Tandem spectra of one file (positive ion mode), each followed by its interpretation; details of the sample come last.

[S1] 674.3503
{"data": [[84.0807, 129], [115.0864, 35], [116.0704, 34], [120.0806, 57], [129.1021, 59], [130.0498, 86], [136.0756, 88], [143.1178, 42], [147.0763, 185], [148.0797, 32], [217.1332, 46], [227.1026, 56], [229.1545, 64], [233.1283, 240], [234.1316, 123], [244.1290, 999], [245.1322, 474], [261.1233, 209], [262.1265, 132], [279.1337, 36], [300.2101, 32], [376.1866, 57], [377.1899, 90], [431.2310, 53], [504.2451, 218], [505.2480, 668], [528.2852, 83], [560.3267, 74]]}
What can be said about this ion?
Tentatively CC(N)C(=O)NC(C(=O)N1CCCC1C(=O)NC(Cc1ccc(O)cc1)C(=O)N1CCCC1C(=O)NC(CCC(N)=O)C(=O)O)C(C)C or a related isomer (C32H47N7O9, [M+H]+). Elutes at 313 s.
Chance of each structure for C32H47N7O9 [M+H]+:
- CC(N)C(=O)NC(C(=O)N1CCCC1C(=O)NC(Cc1ccc(O)cc1)C(=O)N1CCCC1C(=O)NC(CCC(N)=O)C(=O)O)C(C)C: 0.35
- something else: 0.65
Peak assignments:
- 505.2480: C19H35N7O9+•
- 504.2451: C24H34N5O7+
- 376.1866: C19H26N3O5+
- 262.1265: C7H16N7O4+
- 261.1233: C14H17N2O3+
- 244.1290: C10H18N3O4+
- 233.1283: C13H17N2O2+
- 229.1545: C11H21N2O3+
- 227.1026: C10H15N2O4+
- 217.1332: C13H17N2O+
- 147.0763: C5H11N2O3+
- 143.1178: C7H15N2O+
- 136.0756: C8H10NO+
- 130.0498: C5H8NO3+
- 129.1021: C6H13N2O+
- 120.0806: C8H10N+
- 84.0807: C5H10N+

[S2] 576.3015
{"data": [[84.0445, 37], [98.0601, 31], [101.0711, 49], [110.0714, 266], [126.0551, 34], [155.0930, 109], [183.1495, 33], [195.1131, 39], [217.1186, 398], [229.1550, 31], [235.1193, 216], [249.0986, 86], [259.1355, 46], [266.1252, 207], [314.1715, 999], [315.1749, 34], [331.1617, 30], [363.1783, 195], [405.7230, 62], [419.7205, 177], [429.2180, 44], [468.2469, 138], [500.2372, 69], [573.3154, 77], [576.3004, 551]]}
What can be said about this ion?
Fragments with one fitting formula: 155.0930 C6H11N4O+, 110.0714 C5H8N3+. Formula: undetermined. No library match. Elutes at 286 s.

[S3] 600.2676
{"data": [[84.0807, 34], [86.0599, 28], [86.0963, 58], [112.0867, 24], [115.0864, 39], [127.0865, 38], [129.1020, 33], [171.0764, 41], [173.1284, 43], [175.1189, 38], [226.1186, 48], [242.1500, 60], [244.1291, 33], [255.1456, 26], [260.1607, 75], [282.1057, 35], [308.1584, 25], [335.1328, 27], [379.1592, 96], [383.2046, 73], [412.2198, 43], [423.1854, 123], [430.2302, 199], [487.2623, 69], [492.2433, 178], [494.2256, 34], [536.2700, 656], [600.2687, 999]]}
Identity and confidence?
Ion C24H43N5NaO9S+, likely [M+Na]+ of C24H43N5O9S; structure open. Class: Polypeptides. Another ion of the same compound would help confirm this. Elutes at 235 s.
Peak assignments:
- 600.2687: C24H43N5NaO9S+ (precursor)
- 536.2700: C23H39N5NaO8+
- 494.2256: C17H37N5NaO8S+
- 492.2433: C21H35N5NaO7+
- 487.2623: C21H40N2NaO9+
- 423.1854: C17H28N4NaO7+
- 379.1592: C15H24N4NaO6+
- 260.1607: C11H22N3O4+
- 244.1291: C10H18N3O4+
- 242.1500: C11H20N3O3+
- 226.1186: C10H16N3O3+
- 175.1189: C6H15N4O2+
- 173.1284: C8H17N2O2+
- 171.0764: C7H11N2O3+
- 129.1020: C6H13N2O+
- 127.0865: C6H11N2O+
- 115.0864: C5H11N2O+
- 86.0963: C5H12N+
- 86.0599: C4H8NO+
- 84.0807: C5H10N+

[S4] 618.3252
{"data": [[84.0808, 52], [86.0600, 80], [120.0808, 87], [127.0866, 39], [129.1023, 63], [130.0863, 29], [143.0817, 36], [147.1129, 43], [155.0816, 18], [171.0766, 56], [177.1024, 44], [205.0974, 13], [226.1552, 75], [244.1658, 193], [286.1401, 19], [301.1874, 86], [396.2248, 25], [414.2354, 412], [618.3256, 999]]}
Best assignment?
[M+H]+ of C29H43N7O8; probably NCCCCC(NC(=O)C1CCCN1C(=O)CNC(=O)C1CC(O)CN1C(=O)C(Cc1ccccc1)NC(=O)CN)C(=O)O or a near isomer. Class: Carboxylic acids and derivatives. Elutes at 263 s.
Chance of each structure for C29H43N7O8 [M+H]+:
- NCCCCC(NC(=O)C1CCCN1C(=O)CNC(=O)C1CC(O)CN1C(=O)C(Cc1ccccc1)NC(=O)CN)C(=O)O: 0.75
- something else: 0.25
Peak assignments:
- 618.3256: C29H44N7O8+ (precursor)
- 414.2354: C18H32N5O6+
- 396.2248: C18H30N5O5+
- 301.1874: C13H25N4O4+
- 244.1658: C11H22N3O3+
- 226.1552: C11H20N3O2+
- 177.1024: C10H13N2O+
- 171.0766: C7H11N2O3+
- 155.0816: C7H11N2O2+
- 147.1129: C6H15N2O2+
- 143.0817: C6H11N2O2+
- 130.0863: C6H12NO2+
- 129.1023: C6H13N2O+
- 127.0866: C6H11N2O+
- 120.0808: C8H10N+
- 86.0600: C4H8NO+
- 84.0808: C5H10N+

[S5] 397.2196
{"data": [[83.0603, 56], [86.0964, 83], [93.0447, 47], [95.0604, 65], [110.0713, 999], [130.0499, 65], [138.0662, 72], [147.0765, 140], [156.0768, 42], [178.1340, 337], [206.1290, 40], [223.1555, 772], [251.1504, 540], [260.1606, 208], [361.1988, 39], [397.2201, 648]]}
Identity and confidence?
Tentatively CCC(C)C(NC(=O)C(N)Cc1cnc[nH]1)C(=O)NC(CCC(N)=O)C(=O)O or a related isomer (C17H28N6O5, [M+H]+). Class: Polypeptides. Elutes at 202 s.
Chance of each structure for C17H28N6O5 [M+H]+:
- CCC(C)C(NC(=O)C(N)Cc1cnc[nH]1)C(=O)NC(CCC(N)=O)C(=O)O: 0.09
- CC(C)CC(NC(=O)C(N)Cc1cnc[nH]1)C(=O)NC(CCC(N)=O)C(=O)O: 0.09
- something else: 0.82
Peak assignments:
- 397.2201: C17H29N6O5+ (precursor)
- 260.1606: C11H22N3O4+
- 251.1504: C12H19N4O2+
- 223.1555: C11H19N4O+
- 206.1290: C11H16N3O+
- 178.1340: C10H16N3+
- 156.0768: C6H10N3O2+
- 147.0765: C5H11N2O3+
- 138.0662: C6H8N3O+
- 130.0499: C5H8NO3+
- 110.0713: C5H8N3+
- 95.0604: C5H7N2+
- 93.0447: C5H5N2+
- 86.0964: C5H12N+
- 83.0603: C4H7N2+

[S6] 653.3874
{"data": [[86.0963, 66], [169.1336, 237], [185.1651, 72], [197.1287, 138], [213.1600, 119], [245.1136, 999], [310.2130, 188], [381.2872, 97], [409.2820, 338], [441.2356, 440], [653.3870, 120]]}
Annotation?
Tentatively CC(C)CC(NC(=O)C(N)C(C)C)C(=O)N1CCCC1C(=O)NC(C(=O)N1CCCC1C(=O)NC(CCC(=O)O)C(=O)O)C(C)C or a related isomer (C31H52N6O9, [M+H]+). Elutes at 333 s.
Chance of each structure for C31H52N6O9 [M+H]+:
- CC(C)CC(NC(=O)C(N)C(C)C)C(=O)N1CCCC1C(=O)NC(C(=O)N1CCCC1C(=O)NC(CCC(=O)O)C(=O)O)C(C)C: 0.55
- something else: 0.45
Peak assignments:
- 653.3870: C31H53N6O9+ (precursor)
- 441.2356: C22H35NO8+•
- 409.2820: C23H39NO5+•
- 310.2130: C16H28N3O3+
- 213.1600: C11H21N2O2+
- 197.1287: C10H17N2O2+
- 185.1651: C10H21N2O+
- 169.1336: C9H17N2O+
- 86.0963: C5H12N+

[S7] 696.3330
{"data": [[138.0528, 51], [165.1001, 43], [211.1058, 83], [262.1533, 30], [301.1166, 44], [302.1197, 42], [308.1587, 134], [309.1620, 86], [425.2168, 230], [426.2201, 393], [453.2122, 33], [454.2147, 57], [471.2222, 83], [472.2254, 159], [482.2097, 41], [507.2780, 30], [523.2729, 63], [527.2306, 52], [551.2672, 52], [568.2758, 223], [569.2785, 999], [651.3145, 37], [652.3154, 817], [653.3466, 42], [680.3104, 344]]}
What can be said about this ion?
Ion C32H47N7NaO9+, likely [M+Na]+ of C32H47N7O9; structure open. A better scan would help confirm this. Elutes at 292 s.
Chance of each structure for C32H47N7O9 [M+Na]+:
- CC(N)C(=O)NC(C(=O)N1CCCC1C(=O)NC(Cc1ccc(O)cc1)C(=O)N1CCCC1C(=O)NC(CCC(N)=O)C(=O)O)C(C)C: 0.35
- CC(=O)NCCCCC(N)C(=O)N1CCCC1C(=O)NC(Cc1ccc(O)cc1)C(=O)N1CCCC1C(=O)NC(CCC(N)=O)C(=O)O (in silico): 0.04
- something else: 0.61
Peak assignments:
- 568.2758: C29H38N5O7+
- 523.2729: C23H40N4NaO8+
- 482.2097: C20H33N3NaO9+
- 211.1058: C8H16N2NaO3+
- 165.1001: C7H14N2NaO+

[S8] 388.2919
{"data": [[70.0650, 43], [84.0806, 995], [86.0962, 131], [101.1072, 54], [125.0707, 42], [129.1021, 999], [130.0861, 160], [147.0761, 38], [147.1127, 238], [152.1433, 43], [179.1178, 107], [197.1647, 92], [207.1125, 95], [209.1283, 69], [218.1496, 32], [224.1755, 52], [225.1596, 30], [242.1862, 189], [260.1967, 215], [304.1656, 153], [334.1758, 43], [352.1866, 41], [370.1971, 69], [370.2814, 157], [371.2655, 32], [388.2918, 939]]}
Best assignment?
Ion C18H38N5O4+, likely [M+H]+ of C18H37N5O4; structure open. Elutes at 98 s.
Chance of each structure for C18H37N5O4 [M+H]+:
- lysylleucyllysine, CC(C)CC(NC(=O)C(N)CCCCN)C(=O)NC(CCCCN)C(=O)O: 0.13
- leucyllysyllysine, CC(C)CC(N)C(=O)NC(CCCCN)C(=O)NC(CCCCN)C(=O)O: 0.04
- lysylisoleucyllysine, CCC(C)C(NC(=O)C(N)CCCCN)C(=O)NC(CCCCN)C(=O)O: 0.04
- something else: 0.79
Peak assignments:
- 388.2918: C18H38N5O4+ (precursor)
- 370.2814: C18H36N5O3+
- 260.1967: C12H26N3O3+
- 242.1862: C12H24N3O2+
- 224.1755: C12H22N3O+
- 209.1283: C11H17N2O2+
- 207.1125: C11H15N2O2+
- 197.1647: C11H21N2O+
- 179.1178: C10H15N2O+
- 152.1433: C10H18N+
- 147.1127: C6H15N2O2+
- 130.0861: C6H12NO2+
- 129.1021: C6H13N2O+
- 125.0707: C6H9N2O+
- 101.1072: C5H13N2+
- 86.0962: C5H12N+
- 84.0806: C5H10N+
- 70.0650: C4H8N+

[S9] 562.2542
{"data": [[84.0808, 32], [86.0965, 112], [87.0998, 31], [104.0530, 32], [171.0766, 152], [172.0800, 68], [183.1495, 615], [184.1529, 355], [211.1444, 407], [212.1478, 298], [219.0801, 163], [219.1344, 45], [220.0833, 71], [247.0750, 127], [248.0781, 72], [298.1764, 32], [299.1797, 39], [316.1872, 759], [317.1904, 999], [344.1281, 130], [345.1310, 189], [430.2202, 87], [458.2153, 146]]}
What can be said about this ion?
Ion C23H40N5O9S+, likely [M+H]+ of C23H39N5O9S; structure open. Class: Polypeptides. Elutes at 259 s.
Peak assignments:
- 344.1281: C14H22N3O5S+
- 316.1872: C14H26N3O5+
- 248.0781: C10H10N5O3+
- 219.1344: C9H19N2O4+
- 211.1444: C11H19N2O2+
- 183.1495: C10H19N2O+
- 171.0766: C7H11N2O3+
- 86.0965: C5H12N+

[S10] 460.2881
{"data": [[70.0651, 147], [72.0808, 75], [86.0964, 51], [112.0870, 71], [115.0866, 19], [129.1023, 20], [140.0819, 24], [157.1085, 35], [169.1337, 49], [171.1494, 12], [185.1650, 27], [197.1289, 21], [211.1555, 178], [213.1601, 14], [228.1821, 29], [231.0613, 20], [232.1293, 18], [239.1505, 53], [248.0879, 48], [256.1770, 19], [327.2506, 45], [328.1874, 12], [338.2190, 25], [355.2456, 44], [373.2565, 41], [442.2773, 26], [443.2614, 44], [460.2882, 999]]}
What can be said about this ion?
Ion formula probably C19H38N7O6+. Elutes at 185 s.
Peak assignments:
- 460.2882: C19H38N7O6+ (precursor)
- 443.2614: C19H35N6O6+
- 442.2773: C19H36N7O5+
- 355.2456: C16H31N6O3+
- 338.2190: C16H28N5O3+
- 327.2506: C15H31N6O2+
- 256.1770: C11H22N5O2+
- 239.1505: C11H19N4O2+
- 231.0613: C8H11N2O6+
- 228.1821: C10H22N5O+
- 211.1555: C10H19N4O+
- 197.1289: C10H17N2O2+
- 185.1650: C10H21N2O+
- 171.1494: C9H19N2O+
- 169.1337: C9H17N2O+
- 157.1085: C6H13N4O+
- 140.0819: C6H10N3O+
- 129.1023: C6H13N2O+
- 115.0866: C5H11N2O+
- 112.0870: C5H10N3+
- 86.0964: C5H12N+
- 72.0808: C4H10N+
- 70.0651: C4H8N+

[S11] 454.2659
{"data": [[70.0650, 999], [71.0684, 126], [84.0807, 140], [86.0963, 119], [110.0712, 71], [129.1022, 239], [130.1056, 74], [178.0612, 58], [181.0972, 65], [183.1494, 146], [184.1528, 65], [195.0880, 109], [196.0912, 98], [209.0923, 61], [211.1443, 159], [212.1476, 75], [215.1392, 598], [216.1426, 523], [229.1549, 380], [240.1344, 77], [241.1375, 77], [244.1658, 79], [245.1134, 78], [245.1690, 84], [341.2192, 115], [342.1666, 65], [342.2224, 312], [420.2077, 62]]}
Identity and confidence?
Ion C21H36N5O6+, likely [M+H]+ of C21H35N5O6; structure open. Elutes at 213 s.
Peak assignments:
- 342.1666: C15H24N3O6+
- 341.2192: C18H31NO5+•
- 245.1134: C10H17N2O5+
- 244.1658: C11H22N3O3+
- 240.1344: C11H18N3O3+
- 229.1549: C11H21N2O3+
- 215.1392: C10H19N2O3+
- 211.1443: C11H19N2O2+
- 209.0923: C10H13N2O3+
- 195.0880: C8H11N4O2+
- 183.1494: C10H19N2O+
- 181.0972: C9H13N2O2+
- 178.0612: C8H8N3O2+
- 129.1022: C6H13N2O+
- 110.0712: C5H8N3+
- 86.0963: C5H12N+
- 84.0807: C5H10N+
- 70.0650: C4H8N+

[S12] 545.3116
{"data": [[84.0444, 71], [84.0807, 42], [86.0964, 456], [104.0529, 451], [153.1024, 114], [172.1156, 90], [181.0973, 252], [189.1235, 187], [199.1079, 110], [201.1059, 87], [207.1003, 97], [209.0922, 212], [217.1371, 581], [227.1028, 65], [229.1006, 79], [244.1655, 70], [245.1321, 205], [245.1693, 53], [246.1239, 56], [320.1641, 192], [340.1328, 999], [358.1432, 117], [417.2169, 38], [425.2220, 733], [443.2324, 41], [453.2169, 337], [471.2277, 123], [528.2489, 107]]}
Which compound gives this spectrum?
Ion C24H45N6O6S+, likely [M+H]+ of C24H44N6O6S; structure open. Class: Polypeptides. A better scan would help confirm this. Elutes at 255 s.
Chance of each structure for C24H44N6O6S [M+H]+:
- CSCCC(NC(=O)C(N)C(C)C)C(=O)NC(C)C(=O)N1CCCC1C(=O)NC(CCCCN)C(=O)O: 0.44
- something else: 0.56
Peak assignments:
- 471.2277: C21H35N4O6S+
- 453.2169: C21H33N4O5S+
- 443.2324: C20H35N4O5S+
- 425.2220: C20H33N4O4S+
- 358.1432: C15H24N3O5S+
- 340.1328: C15H22N3O4S+
- 246.1239: C13H16N3O2+
- 244.1655: C11H22N3O3+
- 217.1371: C10H21N2OS+
- 209.0922: C10H13N2O3+
- 201.1059: C9H17N2OS+
- 199.1079: C9H15N2O3+
- 189.1235: C8H17N2O3+
- 181.0973: C9H13N2O2+
- 172.1156: C9H18NS+
- 153.1024: C8H13N2O+
- 104.0529: C4H10NS+
- 86.0964: C5H12N+
- 84.0807: C5H10N+
- 84.0444: C4H6NO+

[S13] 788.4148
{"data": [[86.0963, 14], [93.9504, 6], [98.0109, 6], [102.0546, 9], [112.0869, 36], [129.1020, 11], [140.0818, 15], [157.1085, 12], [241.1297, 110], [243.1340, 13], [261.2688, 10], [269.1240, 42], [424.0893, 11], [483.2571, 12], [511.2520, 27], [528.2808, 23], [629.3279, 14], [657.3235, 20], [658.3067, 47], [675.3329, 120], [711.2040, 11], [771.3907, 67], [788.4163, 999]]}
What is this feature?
Ion formula probably C33H58N9O13+. Elutes at 214 s.
Peak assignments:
- 788.4163: C33H58N9O13+ (precursor)
- 528.2808: C26H42NO10+
- 269.1240: C11H17N4O4+
- 241.1297: C10H17N4O3+
- 157.1085: C6H13N4O+
- 140.0818: C6H10N3O+
- 129.1020: C6H13N2O+
- 112.0869: C5H10N3+
- 102.0546: C4H8NO2+
- 86.0963: C5H12N+

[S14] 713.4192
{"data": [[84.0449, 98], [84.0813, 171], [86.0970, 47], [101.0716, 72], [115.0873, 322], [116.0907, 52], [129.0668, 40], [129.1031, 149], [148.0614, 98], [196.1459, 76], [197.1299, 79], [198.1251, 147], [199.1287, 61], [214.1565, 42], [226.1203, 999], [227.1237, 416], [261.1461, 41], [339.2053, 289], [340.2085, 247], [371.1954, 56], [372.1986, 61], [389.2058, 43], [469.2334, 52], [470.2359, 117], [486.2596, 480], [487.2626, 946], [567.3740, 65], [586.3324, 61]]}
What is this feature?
Ion formula probably C32H57N8O10+. Elutes at 288 s.
Peak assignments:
- 586.3324: C28H48N3O10+
- 567.3740: C29H51N4O7+
- 487.2626: C19H35N8O7+
- 470.2359: C19H32N7O7+
- 389.2058: C21H29N2O5+
- 372.1986: C14H26N7O5+
- 371.1954: C21H27N2O4+
- 339.2053: C19H25N5O+•
- 261.1461: C12H17N6O+
- 148.0614: C6H6N5+
- 129.1031: C6H13N2O+
- 115.0873: C5H11N2O+
- 101.0716: C4H9N2O+
- 86.0970: C5H12N+
- 84.0813: C5H10N+
- 84.0449: C4H6NO+

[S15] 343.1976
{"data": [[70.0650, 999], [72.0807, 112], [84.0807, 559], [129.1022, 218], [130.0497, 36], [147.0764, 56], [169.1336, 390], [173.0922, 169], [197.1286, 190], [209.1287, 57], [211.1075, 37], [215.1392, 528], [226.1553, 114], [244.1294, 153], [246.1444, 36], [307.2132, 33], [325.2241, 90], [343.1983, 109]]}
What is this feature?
Ion C15H27N4O5+, likely [M+H]+ of C15H26N4O5; structure open. Class: Polypeptides. Elutes at 94 s.
Chance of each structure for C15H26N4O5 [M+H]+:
- CC(NC(=O)CNC(=O)C(NC(=O)C1CCCN1)C(C)C)C(=O)O (in silico): 0.19
- something else: 0.81
Peak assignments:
- 343.1983: C15H27N4O5+ (precursor)
- 244.1294: C10H18N3O4+
- 226.1553: C11H20N3O2+
- 215.1392: C10H19N2O3+
- 209.1287: C11H17N2O2+
- 197.1286: C10H17N2O2+
- 173.0922: C7H13N2O3+
- 169.1336: C9H17N2O+
- 147.0764: C5H11N2O3+
- 129.1022: C6H13N2O+
- 84.0807: C5H10N+
- 72.0807: C4H10N+
- 70.0650: C4H8N+

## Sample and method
Organism: Bifidobacterium longum
Instrument: Orbitrap Fusion Lumos
Study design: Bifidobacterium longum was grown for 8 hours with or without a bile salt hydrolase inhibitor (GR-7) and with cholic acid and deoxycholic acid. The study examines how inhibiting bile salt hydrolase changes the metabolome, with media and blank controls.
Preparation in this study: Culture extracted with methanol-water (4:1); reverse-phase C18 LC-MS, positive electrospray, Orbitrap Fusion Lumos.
Sample: treatment: GR-7 (bile salt hydrolase inhibitor) with cholic acid and deoxycholic acid; time: 8 hours; material: culture; method: C18 reverse phase, positive ESI, Orbitrap Fusion Lumos; extract: methanol-water (4:1)
Data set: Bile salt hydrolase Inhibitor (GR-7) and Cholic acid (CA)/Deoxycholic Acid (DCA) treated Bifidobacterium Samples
Tags: Bifidobacterium, Bile Acids, GR-7
